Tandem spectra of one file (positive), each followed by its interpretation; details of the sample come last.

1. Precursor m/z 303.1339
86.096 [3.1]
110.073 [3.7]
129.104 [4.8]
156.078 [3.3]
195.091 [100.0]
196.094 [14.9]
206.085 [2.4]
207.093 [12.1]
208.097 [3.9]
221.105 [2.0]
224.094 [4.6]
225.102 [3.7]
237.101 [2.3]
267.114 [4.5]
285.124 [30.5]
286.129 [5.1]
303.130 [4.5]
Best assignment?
[M+H]+ of C16H18N2O4; best candidate, uncertain: Aspergillspin B, OCC(O)C(O)CC(O)c1nccc2c1[nH]c1ccccc12. Class: Harmala alkaloids. Observed at 131 s.
Fragment ions: 303.130 precursor | 285.124 C16H17N2O3+ | 267.114 C16H15N2O2+ | 207.093 C14H11N2+ | 195.091 C13H11N2+
Possible structures for C16H18N2O4 [M+H]+ (probability): Aspergillspin B, OCC(O)C(O)CC(O)c1nccc2c1[nH]c1ccccc12, p=62% | other, p=38%

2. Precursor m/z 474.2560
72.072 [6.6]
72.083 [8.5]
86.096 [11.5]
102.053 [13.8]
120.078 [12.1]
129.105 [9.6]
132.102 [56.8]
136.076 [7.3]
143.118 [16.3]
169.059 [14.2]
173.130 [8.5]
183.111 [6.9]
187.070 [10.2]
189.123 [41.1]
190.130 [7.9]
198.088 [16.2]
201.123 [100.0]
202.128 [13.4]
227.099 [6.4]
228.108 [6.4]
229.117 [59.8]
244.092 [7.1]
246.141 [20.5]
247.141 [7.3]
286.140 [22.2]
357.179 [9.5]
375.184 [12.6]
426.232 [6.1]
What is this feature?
Composition C20H36N5O8+; not identified further. This scan alone may not settle the call. Observed at 134 s.
Fragment ions: 426.232 C19H32N5O6+ | 375.184 C15H27N4O7+ | 244.092 C9H14N3O5+ | 229.117 C10H17N2O4+ | 227.099 C5H15N4O6+ | 201.123 C9H17N2O3+ | 198.088 C8H12N3O3+ | 190.130 C6H16N5O2+ | 189.123 C8H17N2O3+ | 187.070 C7H11N2O4+ | 183.111 C9H15N2O2+ | 143.118 C7H15N2O+ | 136.076 C8H10NO+ | 132.102 C6H14NO2+ | 86.096 C5H12N+

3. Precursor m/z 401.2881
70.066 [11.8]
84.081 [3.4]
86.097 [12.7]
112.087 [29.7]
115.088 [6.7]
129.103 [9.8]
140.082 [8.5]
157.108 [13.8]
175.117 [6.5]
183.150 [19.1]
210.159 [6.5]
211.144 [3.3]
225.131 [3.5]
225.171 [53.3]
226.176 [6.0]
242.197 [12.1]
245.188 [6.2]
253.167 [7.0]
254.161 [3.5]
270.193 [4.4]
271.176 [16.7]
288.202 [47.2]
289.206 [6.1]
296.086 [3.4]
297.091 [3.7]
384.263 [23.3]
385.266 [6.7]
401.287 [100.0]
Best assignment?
[M+H]+ of C18H36N6O4; a weak lead is Arg-Ile-Ile, CCC(C)C(NC(=O)C(NC(=O)C(N)CCCN=C(N)N)C(C)CC)C(=O)O or something close to it. Class: Polypeptides. Observed at 138 s.
Fragment ions: 401.287 precursor | 384.263 C18H34N5O4+ | 288.202 C12H26N5O3+ | 271.176 C12H23N4O3+ | 254.161 C11H20N5O2+ | 242.197 C11H24N5O+ | 225.171 C11H21N4O+ | 211.144 C11H19N2O2+ | 210.159 C11H20N3O+ | 183.150 C10H19N2O+ | 175.117 C6H15N4O2+ | 157.108 C6H13N4O+ | 140.082 C6H10N3O+ | 115.088 C5H11N2O+ | 112.087 C5H10N3+ | 86.097 C5H12N+ | 84.081 C5H10N+ | 70.066 C4H8N+
Possible structures for C18H36N6O4 [M+H]+ (probability): Arg-Ile-Ile, CCC(C)C(NC(=O)C(NC(=O)C(N)CCCN=C(N)N)C(C)CC)C(=O)O, p=11% | other, p=89%

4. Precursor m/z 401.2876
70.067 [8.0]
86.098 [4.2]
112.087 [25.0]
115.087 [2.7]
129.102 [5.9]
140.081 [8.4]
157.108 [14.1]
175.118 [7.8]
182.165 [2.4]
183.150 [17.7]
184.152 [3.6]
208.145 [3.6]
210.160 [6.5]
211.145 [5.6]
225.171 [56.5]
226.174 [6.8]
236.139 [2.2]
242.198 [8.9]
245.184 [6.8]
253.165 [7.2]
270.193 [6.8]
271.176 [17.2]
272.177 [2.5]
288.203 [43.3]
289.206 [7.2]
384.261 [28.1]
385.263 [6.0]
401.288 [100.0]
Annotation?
[M+H]+ of C18H36N6O4; a weak lead is Arg-Ile-Ile, CCC(C)C(NC(=O)C(NC(=O)C(N)CCCN=C(N)N)C(C)CC)C(=O)O or something close to it. Class: Polypeptides. Observed at 142 s.
Fragment ions: 401.288 precursor | 384.261 C18H34N5O4+ | 271.176 C12H23N4O3+ | 253.165 C12H21N4O2+ | 245.184 C12H25N2O3+ | 242.198 C11H24N5O+ | 225.171 C11H21N4O+ | 211.145 C11H19N2O2+ | 210.160 C11H20N3O+ | 208.145 C11H18N3O+ | 183.150 C10H19N2O+ | 182.165 C10H20N3+ | 175.118 C6H15N4O2+ | 157.108 C6H13N4O+ | 140.081 C6H10N3O+ | 115.087 C5H11N2O+ | 112.087 C5H10N3+ | 86.098 C5H12N+
Possible structures for C18H36N6O4 [M+H]+ (probability): Arg-Ile-Ile, CCC(C)C(NC(=O)C(NC(=O)C(N)CCCN=C(N)N)C(C)CC)C(=O)O, p=11% | other, p=89%

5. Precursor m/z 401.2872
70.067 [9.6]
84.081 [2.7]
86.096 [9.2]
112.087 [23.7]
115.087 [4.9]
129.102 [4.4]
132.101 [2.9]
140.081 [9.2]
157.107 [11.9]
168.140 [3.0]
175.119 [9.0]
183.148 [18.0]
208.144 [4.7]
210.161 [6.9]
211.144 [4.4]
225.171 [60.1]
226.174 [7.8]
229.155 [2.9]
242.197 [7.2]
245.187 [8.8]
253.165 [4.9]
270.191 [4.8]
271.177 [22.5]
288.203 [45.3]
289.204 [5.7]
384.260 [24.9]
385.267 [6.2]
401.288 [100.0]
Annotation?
[M+H]+ of C18H36N6O4; a weak lead is Arg-Ile-Ile, CCC(C)C(NC(=O)C(NC(=O)C(N)CCCN=C(N)N)C(C)CC)C(=O)O or something close to it. Class: Polypeptides. Observed at 143 s.
Fragment ions: 401.288 precursor | 384.260 C18H34N5O4+ | 271.177 C12H23N4O3+ | 270.191 C12H24N5O2+ | 253.165 C12H21N4O2+ | 242.197 C11H24N5O+ | 229.155 C11H21N2O3+ | 225.171 C11H21N4O+ | 211.144 C11H19N2O2+ | 210.161 C11H20N3O+ | 208.144 C11H18N3O+ | 183.148 C10H19N2O+ | 175.119 C6H15N4O2+ | 157.107 C6H13N4O+ | 140.081 C6H10N3O+ | 132.101 C6H14NO2+ | 115.087 C5H11N2O+ | 112.087 C5H10N3+ | 86.096 C5H12N+ | 84.081 C5H10N+ | 70.067 C4H8N+
Possible structures for C18H36N6O4 [M+H]+ (probability): Arg-Ile-Ile, CCC(C)C(NC(=O)C(NC(=O)C(N)CCCN=C(N)N)C(C)CC)C(=O)O, p=11% | other, p=89%

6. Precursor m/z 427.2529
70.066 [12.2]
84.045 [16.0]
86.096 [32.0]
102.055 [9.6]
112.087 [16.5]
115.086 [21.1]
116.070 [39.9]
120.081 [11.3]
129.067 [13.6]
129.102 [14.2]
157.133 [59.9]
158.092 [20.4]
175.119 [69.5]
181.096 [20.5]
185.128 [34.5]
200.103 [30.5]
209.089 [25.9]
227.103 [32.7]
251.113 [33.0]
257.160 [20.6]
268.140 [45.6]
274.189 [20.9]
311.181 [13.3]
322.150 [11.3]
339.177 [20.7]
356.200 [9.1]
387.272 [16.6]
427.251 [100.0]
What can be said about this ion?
Fragments with one fitting formula: 116.070 C5H10NO2+, 115.086 C5H11N2O+, 102.055 C4H8NO2+, 86.096 C5H12N+, 84.045 C4H6NO+, 70.066 C4H8N+. Often a marker: 86.096 (leucine or isoleucine immonium), 84.045 (glutamate or glutamine fragment), 70.066 (proline immonium); isomers are possible. Observed at 151 s.

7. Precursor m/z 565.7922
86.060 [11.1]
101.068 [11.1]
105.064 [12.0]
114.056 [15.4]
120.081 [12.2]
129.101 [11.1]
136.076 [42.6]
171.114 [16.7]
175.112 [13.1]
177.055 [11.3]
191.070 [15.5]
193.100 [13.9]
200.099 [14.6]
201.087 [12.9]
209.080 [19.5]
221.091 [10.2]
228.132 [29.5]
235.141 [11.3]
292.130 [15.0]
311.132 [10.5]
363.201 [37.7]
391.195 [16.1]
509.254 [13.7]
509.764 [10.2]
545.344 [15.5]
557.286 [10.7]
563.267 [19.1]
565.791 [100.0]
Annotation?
Fragments with one fitting formula: 114.056 C5H8NO2+, 105.064 C3H9N2O2+, 86.060 C4H8NO+. Observed at 152 s.

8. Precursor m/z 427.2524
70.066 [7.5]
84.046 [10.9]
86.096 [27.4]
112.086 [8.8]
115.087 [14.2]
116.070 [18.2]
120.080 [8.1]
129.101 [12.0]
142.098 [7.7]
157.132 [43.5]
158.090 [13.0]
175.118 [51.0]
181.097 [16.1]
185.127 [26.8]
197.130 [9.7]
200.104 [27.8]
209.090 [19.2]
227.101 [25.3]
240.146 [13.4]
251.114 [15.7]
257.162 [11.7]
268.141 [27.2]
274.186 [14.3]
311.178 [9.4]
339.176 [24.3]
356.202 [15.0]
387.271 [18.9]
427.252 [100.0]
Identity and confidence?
Ion formula probably C20H35N4O6+. The call may need more than this one scan. Observed at 153 s.
Fragment ions: 427.252 precursor | 356.202 C18H30NO6+ | 339.176 C18H27O6+ | 257.162 C11H21N4O3+ | 251.114 C11H15N4O3+ | 240.146 C9H22NO6+ | 227.101 C10H15N2O4+ | 185.127 C9H17N2O2+ | 181.097 C9H13N2O2+ | 175.118 C6H15N4O2+ | 158.090 C6H12N3O2+ | 157.132 C8H17N2O+ | 142.098 C6H12N3O+ | 116.070 C5H10NO2+ | 115.087 C5H11N2O+ | 112.086 C5H10N3+ | 86.096 C5H12N+ | 84.046 C4H6NO+ | 70.066 C4H8N+

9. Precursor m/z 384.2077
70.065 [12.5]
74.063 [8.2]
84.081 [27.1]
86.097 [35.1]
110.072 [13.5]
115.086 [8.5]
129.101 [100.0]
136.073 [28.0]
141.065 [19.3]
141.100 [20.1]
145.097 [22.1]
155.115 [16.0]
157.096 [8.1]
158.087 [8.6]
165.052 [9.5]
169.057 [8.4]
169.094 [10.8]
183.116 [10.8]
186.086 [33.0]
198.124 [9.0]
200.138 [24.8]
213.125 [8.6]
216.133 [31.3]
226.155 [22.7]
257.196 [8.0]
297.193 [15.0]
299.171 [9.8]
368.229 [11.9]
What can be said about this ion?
Fragments with one fitting formula: 115.086 C5H11N2O+, 86.097 C5H12N+, 84.081 C5H10N+, 70.065 C4H8N+. Often a marker: 86.097 (leucine or isoleucine immonium), 84.081 (lysine or pipecolate immonium); isomers are possible. Observed at 157 s.

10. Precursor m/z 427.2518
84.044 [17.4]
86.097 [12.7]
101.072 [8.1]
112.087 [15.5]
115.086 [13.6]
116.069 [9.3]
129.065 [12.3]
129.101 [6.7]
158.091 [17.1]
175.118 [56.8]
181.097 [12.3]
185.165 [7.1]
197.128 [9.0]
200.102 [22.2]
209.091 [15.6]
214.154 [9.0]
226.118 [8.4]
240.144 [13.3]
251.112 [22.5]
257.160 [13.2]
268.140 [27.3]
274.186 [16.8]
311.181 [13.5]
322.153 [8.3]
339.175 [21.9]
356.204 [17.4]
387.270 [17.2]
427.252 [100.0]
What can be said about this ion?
Fragments with one fitting formula: 116.069 C5H10NO2+, 115.086 C5H11N2O+, 101.072 C4H9N2O+, 86.097 C5H12N+. Often a marker: 86.097 (leucine or isoleucine immonium); isomers are possible. Observed at 160 s.

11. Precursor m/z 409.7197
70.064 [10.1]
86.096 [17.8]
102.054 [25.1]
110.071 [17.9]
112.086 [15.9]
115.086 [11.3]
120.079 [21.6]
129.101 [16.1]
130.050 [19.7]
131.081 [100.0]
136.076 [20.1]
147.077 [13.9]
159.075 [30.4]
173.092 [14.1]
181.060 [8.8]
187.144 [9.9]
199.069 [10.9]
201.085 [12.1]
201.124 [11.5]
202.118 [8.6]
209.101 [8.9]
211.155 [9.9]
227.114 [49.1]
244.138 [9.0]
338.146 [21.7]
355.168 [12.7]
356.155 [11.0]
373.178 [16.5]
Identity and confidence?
Fragments with one fitting formula: 115.086 C5H11N2O+, 102.054 C4H8NO2+, 86.096 C5H12N+, 70.064 C4H8N+. Often a marker: 86.096 (leucine or isoleucine immonium); isomers are possible. Observed at 161 s.

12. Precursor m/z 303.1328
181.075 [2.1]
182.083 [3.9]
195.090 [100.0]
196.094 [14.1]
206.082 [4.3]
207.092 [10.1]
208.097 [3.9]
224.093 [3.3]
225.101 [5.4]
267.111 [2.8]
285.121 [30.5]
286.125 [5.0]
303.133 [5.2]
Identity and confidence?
[M+H]+ of C16H18N2O4; best candidate, uncertain: Aspergillspin B, OCC(O)C(O)CC(O)c1nccc2c1[nH]c1ccccc12. Class: Harmala alkaloids. Observed at 162 s.
Fragment ions: 303.133 precursor | 285.121 C16H17N2O3+ | 225.101 C14H13N2O+ | 207.092 C14H11N2+ | 206.082 C11H12NO3+ | 195.090 C13H11N2+
Possible structures for C16H18N2O4 [M+H]+ (probability): Aspergillspin B, OCC(O)C(O)CC(O)c1nccc2c1[nH]c1ccccc12, p=63% | other, p=37%

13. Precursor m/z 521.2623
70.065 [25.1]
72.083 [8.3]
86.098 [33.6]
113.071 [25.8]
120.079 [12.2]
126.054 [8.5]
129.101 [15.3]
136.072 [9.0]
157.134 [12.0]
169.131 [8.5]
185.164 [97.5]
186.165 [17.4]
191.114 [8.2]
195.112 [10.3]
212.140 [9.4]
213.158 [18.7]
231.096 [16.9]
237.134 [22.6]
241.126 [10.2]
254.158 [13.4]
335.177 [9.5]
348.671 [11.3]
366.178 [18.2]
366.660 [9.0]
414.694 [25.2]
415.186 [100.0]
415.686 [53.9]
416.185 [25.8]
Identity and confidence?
Fragments with one fitting formula: 86.098 C5H12N+, 70.065 C4H8N+. Often a marker: 86.098 (leucine or isoleucine immonium), 70.065 (proline immonium); isomers are possible. Observed at 164 s.

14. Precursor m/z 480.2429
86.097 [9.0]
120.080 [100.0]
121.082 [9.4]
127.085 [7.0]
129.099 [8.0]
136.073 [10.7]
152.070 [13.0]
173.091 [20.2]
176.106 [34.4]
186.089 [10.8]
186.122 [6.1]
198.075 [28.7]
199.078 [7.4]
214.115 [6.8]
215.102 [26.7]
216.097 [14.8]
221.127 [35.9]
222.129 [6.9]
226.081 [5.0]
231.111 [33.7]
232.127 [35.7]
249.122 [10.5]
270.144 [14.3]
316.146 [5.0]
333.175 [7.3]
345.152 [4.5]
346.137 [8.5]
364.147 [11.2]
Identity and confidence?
Likely formula C20H35N5O7 ([M+Na]+, ion C20H35N5NaO7+). Another ion of the same compound would help confirm this. Observed at 164 s.
Fragment ions: 316.146 C11H23N3NaO6+ | 152.070 C8H10NO2+ | 86.097 C5H12N+

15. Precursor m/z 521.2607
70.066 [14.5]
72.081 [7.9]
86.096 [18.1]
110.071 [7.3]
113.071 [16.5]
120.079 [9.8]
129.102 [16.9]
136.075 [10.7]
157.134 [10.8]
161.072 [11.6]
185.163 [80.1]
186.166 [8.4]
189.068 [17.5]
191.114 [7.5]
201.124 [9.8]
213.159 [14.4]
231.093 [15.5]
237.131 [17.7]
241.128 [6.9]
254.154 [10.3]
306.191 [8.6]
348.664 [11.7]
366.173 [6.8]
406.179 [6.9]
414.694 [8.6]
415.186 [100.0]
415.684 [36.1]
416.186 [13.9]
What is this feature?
Likely formula C25H36N4O8 ([M+H]+, ion C25H37N4O8+). Class: Polypeptides. This scan alone may not settle the call. Observed at 165 s.
Fragment ions: 406.179 C23H24N3O4+ | 306.191 C14H28NO6+ | 254.154 C17H20NO+ | 237.131 C10H21O6+ | 213.159 C11H21N2O2+ | 201.124 C9H17N2O3+ | 191.114 C6H15N4O3+ | 189.068 C15H9+ | 185.163 C10H21N2O+ | 161.072 C9H9N2O+ | 157.134 C8H17N2O+ | 136.075 C8H10NO+ | 113.071 C5H9N2O+ | 110.071 C5H8N3+ | 86.096 C5H12N+ | 72.081 C4H10N+ | 70.066 C4H8N+
Possible structures for C25H36N4O8 [M+H]+ (probability): CCC(C)C(NC(=O)C1CCCN1)C(=O)NC(Cc1ccc(O)cc1)C(=O)NC(CCC(=O)O)C(=O)O (in silico), p=13% | CC(C)CC(NC(=O)C1CCCN1)C(=O)NC(Cc1ccc(O)cc1)C(=O)NC(CCC(=O)O)C(=O)O (in silico), p=7% | other, p=80%

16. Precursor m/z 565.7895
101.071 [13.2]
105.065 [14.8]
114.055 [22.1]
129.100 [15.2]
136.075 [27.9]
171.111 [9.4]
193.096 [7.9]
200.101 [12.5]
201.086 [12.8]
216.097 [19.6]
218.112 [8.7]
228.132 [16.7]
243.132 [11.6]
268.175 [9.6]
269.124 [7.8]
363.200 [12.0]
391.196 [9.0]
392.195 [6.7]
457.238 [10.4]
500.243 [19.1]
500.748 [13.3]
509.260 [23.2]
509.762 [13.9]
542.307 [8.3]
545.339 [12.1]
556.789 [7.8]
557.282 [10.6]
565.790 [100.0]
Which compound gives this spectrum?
Fragments with one fitting formula: 101.071 C4H9N2O+. Observed at 166 s.

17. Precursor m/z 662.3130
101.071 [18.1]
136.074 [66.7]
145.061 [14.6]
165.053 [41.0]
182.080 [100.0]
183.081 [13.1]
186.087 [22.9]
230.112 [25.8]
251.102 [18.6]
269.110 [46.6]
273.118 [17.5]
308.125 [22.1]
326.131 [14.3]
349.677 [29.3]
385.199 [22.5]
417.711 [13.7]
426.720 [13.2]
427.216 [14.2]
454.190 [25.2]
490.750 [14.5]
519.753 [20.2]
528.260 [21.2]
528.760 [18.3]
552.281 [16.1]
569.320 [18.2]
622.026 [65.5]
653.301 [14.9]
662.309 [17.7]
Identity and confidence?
Likely formula C30H43N7O10 ([M+H]+, ion C30H44N7O10+). Class: Polypeptides. This scan alone may not settle the call. Observed at 166 s.
Fragment ions: 662.309 precursor | 186.087 C7H12N3O3+ | 182.080 C9H12NO3+ | 145.061 C5H9N2O3+ | 101.071 C4H9N2O+
Possible structures for C30H43N7O10 [M+H]+ (probability): CC(C)CC(NC(=O)C(NC(=O)C(CCC(=O)O)NC(=O)C(N)Cc1cnc[nH]1)C(C)O)C(=O)NC(Cc1ccc(O)cc1)C(=O)O (in silico), p=12% | other, p=88%

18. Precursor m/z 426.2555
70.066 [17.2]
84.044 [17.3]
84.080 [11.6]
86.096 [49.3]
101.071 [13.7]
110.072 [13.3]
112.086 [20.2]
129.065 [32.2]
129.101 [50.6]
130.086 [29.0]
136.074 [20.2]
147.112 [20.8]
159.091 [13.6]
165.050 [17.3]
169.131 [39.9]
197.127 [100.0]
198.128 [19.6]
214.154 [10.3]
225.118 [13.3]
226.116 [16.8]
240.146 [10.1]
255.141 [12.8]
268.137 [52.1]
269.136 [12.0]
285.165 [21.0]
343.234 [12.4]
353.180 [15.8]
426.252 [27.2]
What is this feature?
Fragments with one fitting formula: 101.071 C4H9N2O+, 86.096 C5H12N+, 84.080 C5H10N+, 70.066 C4H8N+. Often a marker: 86.096 (leucine or isoleucine immonium), 70.066 (proline immonium); isomers are possible. Observed at 167 s.

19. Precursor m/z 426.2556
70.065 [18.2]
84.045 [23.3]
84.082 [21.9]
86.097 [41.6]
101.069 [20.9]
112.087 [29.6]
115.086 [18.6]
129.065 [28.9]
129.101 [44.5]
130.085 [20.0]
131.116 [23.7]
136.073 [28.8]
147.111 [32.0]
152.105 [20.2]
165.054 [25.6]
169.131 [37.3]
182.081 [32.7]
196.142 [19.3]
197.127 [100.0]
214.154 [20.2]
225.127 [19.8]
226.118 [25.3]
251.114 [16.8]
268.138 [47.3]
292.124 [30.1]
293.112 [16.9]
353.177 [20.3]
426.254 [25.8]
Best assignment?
Fragments with one fitting formula: 147.111 C6H15N2O2+, 115.086 C5H11N2O+, 101.069 C4H9N2O+, 86.097 C5H12N+, 84.082 C5H10N+, 84.045 C4H6NO+, 70.065 C4H8N+. Often a marker: 86.097 (leucine or isoleucine immonium), 84.082 (lysine or pipecolate immonium), 84.045 (glutamate or glutamine fragment); isomers are possible. Observed at 169 s.

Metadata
Source given for the study: food metagenome
MS platform: maXis
Preparation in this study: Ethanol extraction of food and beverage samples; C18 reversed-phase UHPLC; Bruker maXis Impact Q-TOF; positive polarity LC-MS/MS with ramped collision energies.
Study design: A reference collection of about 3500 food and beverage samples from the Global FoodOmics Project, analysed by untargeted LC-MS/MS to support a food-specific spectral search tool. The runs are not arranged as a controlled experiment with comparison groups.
Extract: ethanol
Material: food and beverage
Method: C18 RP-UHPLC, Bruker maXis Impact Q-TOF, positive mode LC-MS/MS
Data set: Global Foodomics dataset 3500
